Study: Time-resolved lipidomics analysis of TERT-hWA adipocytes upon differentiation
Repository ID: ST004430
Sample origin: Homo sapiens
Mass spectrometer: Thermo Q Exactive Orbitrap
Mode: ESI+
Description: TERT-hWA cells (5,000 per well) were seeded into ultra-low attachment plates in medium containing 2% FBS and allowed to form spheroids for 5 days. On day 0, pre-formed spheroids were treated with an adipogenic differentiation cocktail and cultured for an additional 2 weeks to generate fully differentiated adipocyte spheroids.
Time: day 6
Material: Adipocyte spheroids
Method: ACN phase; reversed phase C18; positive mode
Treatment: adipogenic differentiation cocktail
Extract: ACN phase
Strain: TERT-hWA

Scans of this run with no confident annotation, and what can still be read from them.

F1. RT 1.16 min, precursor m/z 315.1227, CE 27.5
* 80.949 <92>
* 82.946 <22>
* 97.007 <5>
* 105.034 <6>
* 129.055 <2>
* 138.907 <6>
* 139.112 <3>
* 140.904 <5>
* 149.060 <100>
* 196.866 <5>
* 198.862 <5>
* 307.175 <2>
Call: Assigned ions: 149.060 C9H9O2+, 105.034 C7H5O+. [M+H]+ of C18H18O5; best candidate, uncertain: Diethylene glycol dibenzoate, O=C(OCCOCCOC(=O)c1ccccc1)c1ccccc1. Much of the strong signal is not assigned to this ion. The spectrum may be mixed.

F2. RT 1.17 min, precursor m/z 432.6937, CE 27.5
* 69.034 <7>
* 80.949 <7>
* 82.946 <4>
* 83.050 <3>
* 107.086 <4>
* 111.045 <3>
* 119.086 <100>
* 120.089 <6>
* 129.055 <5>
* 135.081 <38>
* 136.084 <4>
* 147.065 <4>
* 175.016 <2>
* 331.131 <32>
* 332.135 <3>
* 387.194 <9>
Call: Reads as inorganic or metal-containing ion. This scan alone may not settle the call. The spectrum may be mixed.

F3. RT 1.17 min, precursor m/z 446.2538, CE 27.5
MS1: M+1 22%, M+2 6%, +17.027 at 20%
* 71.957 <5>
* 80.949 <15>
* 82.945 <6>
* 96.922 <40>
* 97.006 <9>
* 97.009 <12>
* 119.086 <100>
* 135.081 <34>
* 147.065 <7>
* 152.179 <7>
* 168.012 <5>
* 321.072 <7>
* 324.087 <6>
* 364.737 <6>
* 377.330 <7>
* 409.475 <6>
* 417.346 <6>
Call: Ion C25H36NO6+, likely [M+NH4]+ of C25H32O6; structure open. This scan alone may not settle the call.
Possible structures for C25H32O6 [M+NH4]+ (probability): Cc1ccc(C2OC(C(O)CO)C3OC(c4ccc(C)c(C)c4)OC(C)C3O2)cc1C: 0.12; Cc1ccc(C2OC3COC(c4ccc(C(C)C)cc4)OC3C(C(O)CO)O2)cc1C: 0.08; Cc1ccc(C2OCC3OC(c4ccc(C(C)C)cc4)OC(C(O)CO)C3O2)cc1C: 0.05; something else: 0.75
